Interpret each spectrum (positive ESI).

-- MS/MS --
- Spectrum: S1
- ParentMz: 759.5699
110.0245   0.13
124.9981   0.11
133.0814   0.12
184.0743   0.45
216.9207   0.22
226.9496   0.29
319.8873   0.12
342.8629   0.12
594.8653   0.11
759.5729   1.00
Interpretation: Best ion formula, uncertain: C42H81NO8P+. The selected precursor is its M+1 isotope peak. Retention 698 s.

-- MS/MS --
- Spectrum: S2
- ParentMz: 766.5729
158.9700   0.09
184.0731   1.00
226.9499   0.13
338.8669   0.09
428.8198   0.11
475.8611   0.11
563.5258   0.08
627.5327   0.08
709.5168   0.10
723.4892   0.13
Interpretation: Best ion formula, uncertain: C44H81NO7P+. Class: Glycerophospholipids. (p = 0.88). Retention 799 s.
Peak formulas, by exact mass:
  m/z 158.9700 CH4O7P+
  m/z 627.5327 C41H71O4+
  m/z 709.5168 C41H74O7P+

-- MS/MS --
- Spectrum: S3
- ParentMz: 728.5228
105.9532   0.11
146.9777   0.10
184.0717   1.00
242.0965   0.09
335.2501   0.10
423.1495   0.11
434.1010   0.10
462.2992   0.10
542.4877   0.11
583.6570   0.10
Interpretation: Probably PC 32:3, C40H74NO8P, as [M+H]+. (p = 0.74). Retention 402 s.
Peak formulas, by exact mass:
  m/z 242.0965 C18H12N+
  m/z 462.2992 C23H45NO6P+

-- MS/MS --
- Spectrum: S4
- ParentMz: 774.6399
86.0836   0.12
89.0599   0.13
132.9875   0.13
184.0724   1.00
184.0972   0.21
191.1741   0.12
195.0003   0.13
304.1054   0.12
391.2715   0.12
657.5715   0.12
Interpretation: A weak lead: PC O-36:1, C44H88NO7P, [M+H]+. This scan alone may not settle the call. (p = 0.68). Retention 431 s.
Peak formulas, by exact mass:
  m/z 184.0972 C9H14NO3+
  m/z 304.1054 C13H21O6P+•

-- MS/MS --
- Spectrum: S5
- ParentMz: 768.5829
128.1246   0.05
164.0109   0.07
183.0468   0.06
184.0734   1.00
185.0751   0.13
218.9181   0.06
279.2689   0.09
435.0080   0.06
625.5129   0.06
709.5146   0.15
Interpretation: Best ion formula, uncertain: C44H83NO7P+. This scan alone may not settle the call. (p = 0.71). Retention 492 s.
Peak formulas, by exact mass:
  m/z 164.0109 C4H7NO4P+
  m/z 279.2689 C19H35O+
  m/z 709.5146 C41H74O7P+

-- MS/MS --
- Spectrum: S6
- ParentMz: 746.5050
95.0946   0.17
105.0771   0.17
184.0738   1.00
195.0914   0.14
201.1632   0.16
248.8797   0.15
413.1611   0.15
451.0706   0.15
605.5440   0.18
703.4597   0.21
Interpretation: Best ion formula, uncertain: C41H74NNaO7P+. Another ion of the same compound would help confirm this. Retention 650 s.

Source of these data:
Acquired on: maXis
Run type: blank
Method: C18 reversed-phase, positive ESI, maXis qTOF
Study: Cross Sectional CF Sputum Samples
